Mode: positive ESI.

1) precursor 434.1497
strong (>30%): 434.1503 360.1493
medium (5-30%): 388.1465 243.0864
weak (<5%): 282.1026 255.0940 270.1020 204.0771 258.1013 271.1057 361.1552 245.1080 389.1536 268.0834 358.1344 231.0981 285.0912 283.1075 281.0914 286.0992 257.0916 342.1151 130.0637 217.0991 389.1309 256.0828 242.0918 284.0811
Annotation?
Candidate ion formulas, none certain: C26H25ClNO3+ (91% of fragment height). Neutral losses: C2H2O3 to 360.1493. Retention time: 4.1 min.

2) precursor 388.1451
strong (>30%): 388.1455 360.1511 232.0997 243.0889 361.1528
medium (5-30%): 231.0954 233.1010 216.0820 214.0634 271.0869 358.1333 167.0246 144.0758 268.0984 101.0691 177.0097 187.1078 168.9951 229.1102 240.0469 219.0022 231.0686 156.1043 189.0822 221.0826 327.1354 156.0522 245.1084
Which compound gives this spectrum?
Neutral losses: CH2O to 358.1333. By mass alone: 101.0691 C4H9N2O+. Retention time: 4.1 min.

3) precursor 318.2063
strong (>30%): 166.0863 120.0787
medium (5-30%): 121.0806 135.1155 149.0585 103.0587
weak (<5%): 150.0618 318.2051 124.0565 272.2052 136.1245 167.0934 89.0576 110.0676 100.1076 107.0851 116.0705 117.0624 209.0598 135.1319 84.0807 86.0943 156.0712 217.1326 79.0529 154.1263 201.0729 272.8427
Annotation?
Ion formula C19H28NO3+; adduct and structure open. This scan alone may not settle the call. Retention time: 4.1 min.

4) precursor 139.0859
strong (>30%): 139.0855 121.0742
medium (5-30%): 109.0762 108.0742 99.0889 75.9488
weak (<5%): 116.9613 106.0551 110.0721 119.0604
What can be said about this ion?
Likely formula C7H10N2O ([M+H]+, ion C7H11N2O+). Retention time: 4.1 min.
Annotated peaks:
109.0762 C6H9N2+ loss of CH2O
121.0742 C7H9N2+ loss of H2O
139.0855 C7H11N2O+ (precursor)
Ranked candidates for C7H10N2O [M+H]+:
[2-(1H-imidazol-2-yl)cyclopropyl]methanol, OCC1CC1c1ncc[nH]1 9%
(5-cyclopropyl-1H-imidazol-2-yl)methanol, OCc1ncc(C2CC2)[nH]1 8%
CCc1cncc(CO)n1 (in silico) 7%
not listed 76%

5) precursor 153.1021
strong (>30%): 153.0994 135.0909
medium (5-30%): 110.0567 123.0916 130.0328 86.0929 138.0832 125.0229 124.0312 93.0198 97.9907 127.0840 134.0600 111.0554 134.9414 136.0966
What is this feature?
Neutral losses: H2O to 135.0909, CH2O to 123.0916, C3H6 to 111.0554. By mass alone: 123.0916 C7H11N2+, 111.0554 C5H7N2O+. Retention time: 4.1 min.

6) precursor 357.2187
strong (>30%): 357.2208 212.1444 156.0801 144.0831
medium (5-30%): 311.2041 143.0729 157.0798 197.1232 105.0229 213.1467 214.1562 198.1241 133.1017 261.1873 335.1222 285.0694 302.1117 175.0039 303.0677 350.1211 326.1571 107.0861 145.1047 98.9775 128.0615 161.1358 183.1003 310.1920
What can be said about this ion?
By mass alone: 156.0801 C11H10N+, 107.0861 C8H11+. Retention time: 4.2 min.

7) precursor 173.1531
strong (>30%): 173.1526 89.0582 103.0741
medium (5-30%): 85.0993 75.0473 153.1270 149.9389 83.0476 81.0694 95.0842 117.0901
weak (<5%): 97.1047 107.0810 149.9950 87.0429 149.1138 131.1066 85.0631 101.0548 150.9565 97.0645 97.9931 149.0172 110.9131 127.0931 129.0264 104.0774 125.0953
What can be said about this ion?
[M+H]+ of C10H20O2; best candidate, uncertain: Capric acid, CCCCCCCCCC(=O)O. Likely class: Fatty Acyls. Retention time: 4.2 min.
Annotated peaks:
81.0694 C6H9+ loss of C4H12O2
83.0476 C5H7O+ loss of C5H14O
85.0631 C5H9O+ loss of C5H12O
87.0429 C4H7O2+ loss of C6H14
95.0842 C7H11+ loss of C3H10O2
103.0741 C5H11O2+ loss of C5H10
117.0901 C6H13O2+ loss of C4H8
125.0953 C8H13O+ loss of C2H8O
131.1066 C7H15O2+ loss of C3H6
173.1526 C10H21O2+ (precursor)
Ranked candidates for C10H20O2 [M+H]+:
Capric acid, CCCCCCCCCC(=O)O 60%
not listed 40%

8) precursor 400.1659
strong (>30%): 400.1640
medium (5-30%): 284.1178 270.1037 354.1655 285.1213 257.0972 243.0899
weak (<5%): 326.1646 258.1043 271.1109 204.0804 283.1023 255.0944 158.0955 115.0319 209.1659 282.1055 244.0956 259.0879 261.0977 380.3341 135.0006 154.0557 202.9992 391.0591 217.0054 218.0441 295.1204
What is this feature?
Neutral losses: C2H2O3 to 326.1646. By mass alone: 158.0955 C11H12N+. Retention time: 4.3 min.

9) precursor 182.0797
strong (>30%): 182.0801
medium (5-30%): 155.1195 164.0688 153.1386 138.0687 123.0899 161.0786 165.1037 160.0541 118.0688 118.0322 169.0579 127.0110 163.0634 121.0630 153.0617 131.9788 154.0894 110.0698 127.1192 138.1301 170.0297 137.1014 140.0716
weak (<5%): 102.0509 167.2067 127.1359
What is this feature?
Ion formula C9H12NO3+; adduct and structure open. This scan alone may not settle the call. Retention time: 4.4 min.

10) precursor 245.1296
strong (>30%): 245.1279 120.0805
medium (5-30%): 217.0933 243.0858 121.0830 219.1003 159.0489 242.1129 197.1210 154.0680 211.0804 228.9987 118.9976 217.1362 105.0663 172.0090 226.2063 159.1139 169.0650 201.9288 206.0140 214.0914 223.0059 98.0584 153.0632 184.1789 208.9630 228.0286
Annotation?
Best ion formula, uncertain: C14H17N2O2+. Retention time: 4.4 min.

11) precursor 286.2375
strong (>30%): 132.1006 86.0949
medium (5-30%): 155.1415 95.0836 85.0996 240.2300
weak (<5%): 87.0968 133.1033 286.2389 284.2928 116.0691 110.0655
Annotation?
Tentatively 2-(decanoylamino)hexanoic acid, CCCCCCCCCC(=O)NC(CCCC)C(=O)O or a related isomer (C16H31NO3, [M+H]+). Retention time: 4.4 min.
Annotated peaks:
85.0996 C6H13+
86.0949 C5H12N+
132.1006 C6H14NO2+
155.1415 C10H19O+
240.2300 C15H30NO+ loss of CH2O2
286.2389 C16H32NO3+ (precursor)
Ranked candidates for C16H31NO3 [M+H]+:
Leu-C10:0, CCCCCCCCCC(=O)NC(CC(C)C)C(=O)O 30%
2-(decanoylamino)hexanoic acid, CCCCCCCCCC(=O)NC(CCCC)C(=O)O 4%
2-(decanoylamino)-3-methylpentanoic acid, CCCCCCCCCC(=O)NC(C(=O)O)C(C)CC (in silico) 3%
not listed 63%

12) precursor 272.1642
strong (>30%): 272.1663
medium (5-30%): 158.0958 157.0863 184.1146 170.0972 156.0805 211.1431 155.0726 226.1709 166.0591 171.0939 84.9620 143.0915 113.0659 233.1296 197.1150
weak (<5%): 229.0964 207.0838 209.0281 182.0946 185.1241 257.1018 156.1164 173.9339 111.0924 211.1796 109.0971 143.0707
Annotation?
By mass alone: 158.0958 C11H12N+, 156.0805 C11H10N+. Retention time: 4.4 min.

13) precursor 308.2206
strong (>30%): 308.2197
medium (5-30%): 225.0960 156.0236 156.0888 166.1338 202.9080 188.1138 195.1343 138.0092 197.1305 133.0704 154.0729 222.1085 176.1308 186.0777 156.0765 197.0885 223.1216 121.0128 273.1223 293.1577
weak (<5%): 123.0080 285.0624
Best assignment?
Ion formula C16H31NNaO3+; adduct and structure open. Another ion of the same compound would help confirm this. Retention time: 4.5 min.

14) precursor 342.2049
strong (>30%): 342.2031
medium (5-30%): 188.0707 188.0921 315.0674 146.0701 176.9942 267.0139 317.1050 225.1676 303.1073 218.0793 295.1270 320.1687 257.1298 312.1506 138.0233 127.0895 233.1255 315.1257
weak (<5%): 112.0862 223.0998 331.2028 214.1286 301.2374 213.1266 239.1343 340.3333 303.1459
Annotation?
Best ion formula, uncertain: C19H29NNaO3+. Another ion of the same compound would help confirm this. Retention time: 4.5 min.

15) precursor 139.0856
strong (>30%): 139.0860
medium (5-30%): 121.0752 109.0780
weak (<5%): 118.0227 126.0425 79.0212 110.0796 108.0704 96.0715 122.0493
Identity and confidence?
Ion formula C7H11N2O+; adduct and structure open. This scan alone may not settle the call. Retention time: 4.6 min.

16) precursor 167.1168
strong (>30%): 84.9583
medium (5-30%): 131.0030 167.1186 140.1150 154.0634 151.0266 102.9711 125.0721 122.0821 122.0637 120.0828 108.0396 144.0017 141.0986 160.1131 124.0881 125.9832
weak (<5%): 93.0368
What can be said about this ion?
Best ion formula, uncertain: C9H15N2O+. This scan alone may not settle the call. Much of the strong signal is not assigned to this ion. Retention time: 4.7 min.

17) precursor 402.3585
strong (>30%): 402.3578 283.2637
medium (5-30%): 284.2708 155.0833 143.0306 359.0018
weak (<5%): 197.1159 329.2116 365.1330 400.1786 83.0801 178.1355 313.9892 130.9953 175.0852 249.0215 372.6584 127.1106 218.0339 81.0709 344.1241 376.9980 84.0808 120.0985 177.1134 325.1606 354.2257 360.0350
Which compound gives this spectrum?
Best ion formula, uncertain: C23H48NO4+. Retention time: 4.7 min.

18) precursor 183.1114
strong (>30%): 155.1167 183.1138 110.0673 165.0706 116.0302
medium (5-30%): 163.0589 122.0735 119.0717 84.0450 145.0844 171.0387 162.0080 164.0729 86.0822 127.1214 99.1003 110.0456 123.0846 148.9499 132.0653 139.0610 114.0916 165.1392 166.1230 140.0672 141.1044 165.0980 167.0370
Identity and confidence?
Best ion formula, uncertain: C9H15N2O2+. This scan alone may not settle the call. Retention time: 4.7 min.

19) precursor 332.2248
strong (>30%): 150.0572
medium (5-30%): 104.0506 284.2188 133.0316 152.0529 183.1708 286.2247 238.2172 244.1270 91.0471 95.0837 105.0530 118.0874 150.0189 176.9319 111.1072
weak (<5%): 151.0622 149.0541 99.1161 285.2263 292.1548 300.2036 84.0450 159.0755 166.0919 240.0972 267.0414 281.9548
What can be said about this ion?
Tentatively Met-C12:0, CCCCCCCCCCCC(=O)NC(CCSC)C(=O)O or a related isomer (C17H33NO3S, [M+H]+). Retention time: 4.8 min.
Annotated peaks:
84.0450 C4H6NO+
95.0837 C7H11+
99.1161 C7H15+
133.0316 C5H9O2S+
150.0572 C5H12NO2S+
152.0529 C8H10NS+
284.2188 C16H30NO3+ loss of CH4S
Ranked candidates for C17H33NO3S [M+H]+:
Met-C12:0, CCCCCCCCCCCC(=O)NC(CCSC)C(=O)O 52%
not listed 48%

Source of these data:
Organism or sample type: Escherichia coli
Acquired on: maXis 4G
Preparation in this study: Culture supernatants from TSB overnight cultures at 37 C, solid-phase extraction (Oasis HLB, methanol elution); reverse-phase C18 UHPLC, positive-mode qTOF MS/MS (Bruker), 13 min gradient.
Extract: solid-phase extraction, methanol eluate
Material: culture supernatant
Medium: tryptic soy broth
Project: AMG Bloom Attack
Repository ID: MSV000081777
